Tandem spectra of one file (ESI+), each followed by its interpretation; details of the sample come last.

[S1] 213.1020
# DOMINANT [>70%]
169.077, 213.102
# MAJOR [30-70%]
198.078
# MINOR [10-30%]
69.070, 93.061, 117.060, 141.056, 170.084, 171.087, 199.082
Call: Ion C13H13N2O+, likely [M+H]+ of C13H12N2O; structure open. A better scan would help confirm this. (p = 0.87). RT = 1028 s.
Possible structures for C13H12N2O [M+H]+ (probability): 35% Harmine, COc1ccc2c(c1)[nH]c1c(C)nccc12; 13% 6-Methoxyharman, COc1ccc2[nH]c3c(C)nccc3c2c1; 4% 7-methoxy-1-methyl-2H-pyrido[3,4-b]indole, COc1ccc2c3cc[nH]c(C)c-3nc2c1; 48% none of these

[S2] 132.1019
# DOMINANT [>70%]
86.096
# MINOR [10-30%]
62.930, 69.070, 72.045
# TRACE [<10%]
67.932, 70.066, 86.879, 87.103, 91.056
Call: Losses from the precursor: CH2O2 to 86.096. Assigned ions: 86.096 C5H12N+, 69.070 C5H9+. Tentatively Isoleucine, CCC(C)C(N)C(=O)O or a related isomer (C6H13NO2, [M+H]+). (p = 0.52). RT = 1028 s.
Possible structures for C6H13NO2 [M+H]+ (probability): 52% Isoleucine, CCC(C)C(N)C(=O)O; 8% Leucine, CC(C)CC(N)C(=O)O; 4% Norleucine, CCCCC(N)C(=O)O; 36% none of these

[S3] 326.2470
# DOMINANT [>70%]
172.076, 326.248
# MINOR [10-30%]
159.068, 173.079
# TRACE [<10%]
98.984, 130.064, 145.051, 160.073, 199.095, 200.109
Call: Ion C22H32NO+, likely [M+H]+ of C22H31NO; structure open. A better scan would help confirm this. (p = 0.80). RT = 1030 s.
Possible structures for C22H31NO [M+H]+ (probability): 6% 2-[(Z)-dodec-7-enyl]-1-methylquinolin-4-one, CCCCC=CCCCCCCc1cc(=O)c2ccccc2n1C; 4% 2-[(Z)-dodec-5-enyl]-1-methylquinolin-4-one, CCCCCCC=CCCCCc1cc(=O)c2ccccc2n1C; 90% none of these

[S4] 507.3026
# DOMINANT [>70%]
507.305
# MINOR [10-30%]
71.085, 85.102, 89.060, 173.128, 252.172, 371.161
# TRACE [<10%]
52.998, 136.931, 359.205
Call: Small ions: 89.060 C4H9O2+, 71.085 C5H11+. Often a marker: 89.060 (polyethylene glycol unit); isomers are possible. RT = 1036 s

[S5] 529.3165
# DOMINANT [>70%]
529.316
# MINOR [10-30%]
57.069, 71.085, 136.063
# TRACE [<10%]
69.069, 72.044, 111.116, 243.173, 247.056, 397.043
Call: Fragments: 72.044 C3H6NO+, 71.085 C5H11+, 57.069 C4H9+. Best ion formula, uncertain: C32H41N4O3+. RT = 1037 s

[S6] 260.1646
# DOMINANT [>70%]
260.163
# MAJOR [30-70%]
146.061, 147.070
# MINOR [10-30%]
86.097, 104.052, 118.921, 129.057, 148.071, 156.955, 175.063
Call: The ion is C16H22NO2+. RT = 1037 s

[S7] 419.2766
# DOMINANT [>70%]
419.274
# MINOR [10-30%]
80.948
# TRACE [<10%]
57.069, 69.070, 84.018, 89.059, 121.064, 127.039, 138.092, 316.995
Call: Small ions: 138.092 C8H12NO+, 69.070 C5H9+, 57.069 C4H9+. RT = 1038 s

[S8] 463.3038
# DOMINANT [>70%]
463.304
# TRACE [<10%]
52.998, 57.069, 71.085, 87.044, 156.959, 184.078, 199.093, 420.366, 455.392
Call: Small ions: 87.044 C4H7O2+, 71.085 C5H11+, 57.069 C4H9+. RT = 1038 s

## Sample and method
Organism: Pseudomonas aeruginosa
Acquired on: timsTOF Pro
Preparation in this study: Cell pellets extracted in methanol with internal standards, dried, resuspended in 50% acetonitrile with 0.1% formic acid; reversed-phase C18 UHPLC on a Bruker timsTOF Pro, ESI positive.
This injection: extract: methanol; strain: isolate ZG316717; time: grown to OD600 about 2; medium: LB medium; material: bacterial cell pellet; method: reversed-phase C18 LC-MS, ESI positive, timsTOF Pro
Dataset: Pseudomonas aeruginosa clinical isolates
Keywords: Pseudomonas aeruginosa
